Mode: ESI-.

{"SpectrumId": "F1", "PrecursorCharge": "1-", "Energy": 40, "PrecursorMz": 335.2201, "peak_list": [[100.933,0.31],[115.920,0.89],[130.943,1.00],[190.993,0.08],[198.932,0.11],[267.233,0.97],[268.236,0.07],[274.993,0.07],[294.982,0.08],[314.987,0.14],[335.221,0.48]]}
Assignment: Tentative composition C18H32NaO4-. Another ion of the same compound would help confirm this. Much of the strong signal is not assigned to this ion. The spectrum may be mixed. It comes off at 10.3 min.

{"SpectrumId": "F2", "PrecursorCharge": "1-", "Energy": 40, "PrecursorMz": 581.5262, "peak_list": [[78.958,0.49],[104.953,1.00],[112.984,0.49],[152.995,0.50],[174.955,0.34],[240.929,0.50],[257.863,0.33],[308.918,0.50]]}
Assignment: Reads as inorganic or metal-containing ion. Confidence 0.80. It comes off at 10.3 min.

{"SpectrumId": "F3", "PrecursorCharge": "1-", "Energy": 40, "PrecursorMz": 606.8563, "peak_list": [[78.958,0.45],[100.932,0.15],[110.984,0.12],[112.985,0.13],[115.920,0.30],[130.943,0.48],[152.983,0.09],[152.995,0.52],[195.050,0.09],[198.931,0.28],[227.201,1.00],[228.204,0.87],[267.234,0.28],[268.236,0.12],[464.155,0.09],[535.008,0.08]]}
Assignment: Reads as inorganic or metal-containing ion. Confidence 0.80. The spectrum may be mixed. It comes off at 10.3 min.

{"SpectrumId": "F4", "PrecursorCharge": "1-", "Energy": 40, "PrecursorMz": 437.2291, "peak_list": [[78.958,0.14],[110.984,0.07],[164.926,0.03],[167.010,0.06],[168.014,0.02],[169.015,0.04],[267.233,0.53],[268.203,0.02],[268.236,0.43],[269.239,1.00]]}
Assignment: Tentative composition C20H38O8P-. Another ion of the same compound would help confirm this. Confidence 0.87. The spectrum may be mixed. It comes off at 10.3 min.
Annotated peaks: 78.958 O3P-; 110.984 CH4O4P-; 167.010 C4H8O5P-; 169.015 C7H5O5-; 267.233 C17H31O2-

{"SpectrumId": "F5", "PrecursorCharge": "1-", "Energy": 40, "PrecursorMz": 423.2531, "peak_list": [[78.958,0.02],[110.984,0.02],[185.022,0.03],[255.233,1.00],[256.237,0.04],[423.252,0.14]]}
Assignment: Tentatively CCCCCCCCCCCCCCCC(=O)OCC(O)COP(=O)(O)OC or a related isomer (C20H41O7P, [M-H]-). Class: Glycerophospholipids. Confidence 0.56. It comes off at 10.3 min.
Candidates for C20H41O7P [M-H]-, with the chance of each: CCCCCCCCCCCCCCCC(=O)OCC(O)COP(=O)(O)OC 56%; CCCCCCCCCCCCCCCC(=O)OC(CO)COP(=O)(O)OC (in silico) 4%; (2-methoxy-3-phosphonooxypropyl) hexadecanoate, CCCCCCCCCCCCCCCC(=O)OCC(COP(=O)(O)O)OC 4%; not listed 36%
Annotated peaks: 255.233 C16H31O2-; 423.252 C20H40O7P- precursor

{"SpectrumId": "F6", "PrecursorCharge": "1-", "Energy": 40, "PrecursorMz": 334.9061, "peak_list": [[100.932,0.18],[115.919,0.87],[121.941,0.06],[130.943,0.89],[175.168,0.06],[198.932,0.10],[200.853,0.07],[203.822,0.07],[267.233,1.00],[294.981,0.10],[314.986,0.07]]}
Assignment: Reads as inorganic or metal-containing ion. Confidence 0.80. The spectrum may be mixed. It comes off at 10.4 min.

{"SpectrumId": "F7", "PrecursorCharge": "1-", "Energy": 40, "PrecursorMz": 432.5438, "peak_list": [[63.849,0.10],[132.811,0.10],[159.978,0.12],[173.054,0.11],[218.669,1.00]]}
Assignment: Reads as inorganic or metal-containing ion. A better scan would help confirm this. Confidence 0.74. It comes off at 10.4 min.

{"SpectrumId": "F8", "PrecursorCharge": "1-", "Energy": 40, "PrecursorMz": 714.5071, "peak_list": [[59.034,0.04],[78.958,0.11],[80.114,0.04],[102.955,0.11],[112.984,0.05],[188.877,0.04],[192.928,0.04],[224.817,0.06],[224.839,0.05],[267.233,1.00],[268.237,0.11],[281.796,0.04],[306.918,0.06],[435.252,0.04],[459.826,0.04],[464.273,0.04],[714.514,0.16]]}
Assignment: Tentative composition C39H73NO8P-. Confidence 0.62. It comes off at 10.4 min.
Candidates for C39H74NO8P [M-H]-, with the chance of each: CCCCCCCC=CCCCCCCCC(=O)NCCOP(=O)(O)OCC(O)COC(=O)CCCCCCCC=CCCCCCCC 9%; CCCCCCC1CC1CCCCCCCC(=O)OCC(COP(=O)(O)OCCN)OC(=O)CCCCCCCC1CC1CCCCCC 5%; not listed 86%
Annotated peaks: 78.958 O3P-; 267.233 C17H31O2-; 435.252 C21H40O7P-; 464.273 C22H43NO7P-

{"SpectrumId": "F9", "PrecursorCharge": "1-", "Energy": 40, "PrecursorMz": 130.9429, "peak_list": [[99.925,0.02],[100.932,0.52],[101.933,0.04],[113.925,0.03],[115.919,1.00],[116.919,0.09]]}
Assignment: Reads as inorganic or metal-containing ion. Confidence 0.80. It comes off at 10.4 min.

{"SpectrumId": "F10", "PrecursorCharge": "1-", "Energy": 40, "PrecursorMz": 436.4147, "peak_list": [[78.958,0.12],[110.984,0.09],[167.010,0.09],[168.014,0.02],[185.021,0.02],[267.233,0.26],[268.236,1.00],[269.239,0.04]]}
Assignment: Tentative formulas, best first: C28H54NO2- (48% of fragment height). Top candidate: [M-H]- of C28H55NO2. The spectrum may be mixed. It comes off at 10.4 min.

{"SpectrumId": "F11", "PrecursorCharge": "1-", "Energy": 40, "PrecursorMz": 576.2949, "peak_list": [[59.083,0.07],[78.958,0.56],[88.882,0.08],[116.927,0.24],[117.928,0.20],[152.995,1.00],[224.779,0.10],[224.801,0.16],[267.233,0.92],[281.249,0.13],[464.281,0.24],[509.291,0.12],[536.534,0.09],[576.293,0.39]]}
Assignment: Tentative composition C27H47NO10P-. Confidence 0.64. It comes off at 10.4 min.
Annotated peaks: 78.958 O3P-; 152.995 C3H6O5P-; 267.233 C17H31O2-; 281.249 C18H33O2-; 576.293 C27H47NO10P- precursor

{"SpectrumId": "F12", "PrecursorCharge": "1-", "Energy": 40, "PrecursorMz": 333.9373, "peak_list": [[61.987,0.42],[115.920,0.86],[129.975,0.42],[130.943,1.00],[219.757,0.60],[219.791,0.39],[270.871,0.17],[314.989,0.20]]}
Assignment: Reads as inorganic or metal-containing ion. Confidence 0.80. It comes off at 10.5 min.

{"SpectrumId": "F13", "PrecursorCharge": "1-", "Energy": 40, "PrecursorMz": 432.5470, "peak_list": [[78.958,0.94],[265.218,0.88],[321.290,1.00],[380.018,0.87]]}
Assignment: Reads as inorganic or metal-containing ion. A better scan would help confirm this. Confidence 0.78. It comes off at 10.5 min.

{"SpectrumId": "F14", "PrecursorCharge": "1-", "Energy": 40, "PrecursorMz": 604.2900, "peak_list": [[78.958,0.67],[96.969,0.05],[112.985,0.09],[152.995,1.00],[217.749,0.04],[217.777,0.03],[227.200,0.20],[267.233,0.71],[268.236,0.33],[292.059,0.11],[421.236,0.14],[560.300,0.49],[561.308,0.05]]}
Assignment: Tentative composition C28H47NO11P-. Class: Glycerophospholipids. Confidence 0.74. It comes off at 10.5 min.
Annotated peaks: 78.958 O3P-; 96.969 H2O4P-; 152.995 C3H6O5P-; 227.200 C14H27O2-; 267.233 C17H31O2-

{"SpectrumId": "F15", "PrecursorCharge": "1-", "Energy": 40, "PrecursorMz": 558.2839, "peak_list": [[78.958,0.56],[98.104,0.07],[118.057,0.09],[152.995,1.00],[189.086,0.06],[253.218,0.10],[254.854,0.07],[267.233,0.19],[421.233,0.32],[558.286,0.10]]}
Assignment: A weak lead: LPS 21:4, C27H46NO9P, [M-H]-. Confidence 0.79. It comes off at 10.5 min.
Annotated peaks: 78.958 O3P-; 152.995 C3H6O5P-; 253.218 C16H29O2-; 267.233 C17H31O2-; 421.233 C20H38O7P-; 558.286 C27H45NO9P- precursor

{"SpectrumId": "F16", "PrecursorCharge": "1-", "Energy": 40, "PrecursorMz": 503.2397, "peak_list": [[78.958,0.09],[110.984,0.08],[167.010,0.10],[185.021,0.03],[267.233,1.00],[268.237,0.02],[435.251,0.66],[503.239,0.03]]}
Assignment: Probably LPA 18:1, C21H41O7P, as [M-H+HCOONa]-. Another ion of the same compound would help confirm this. Confidence 0.88. It comes off at 10.5 min.
Annotated peaks: 78.958 O3P-; 267.233 C17H31O2-; 503.239 C22H41NaO9P- precursor

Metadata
Sample origin: Edwardsiella tarda
Instrument: Agilent 6470A
Time: 5 h
Strain: ATCC 15947
Medium: M9 minimal medium
Treatment: exogenous L-arginine
Material: Bacterial cells
Sample: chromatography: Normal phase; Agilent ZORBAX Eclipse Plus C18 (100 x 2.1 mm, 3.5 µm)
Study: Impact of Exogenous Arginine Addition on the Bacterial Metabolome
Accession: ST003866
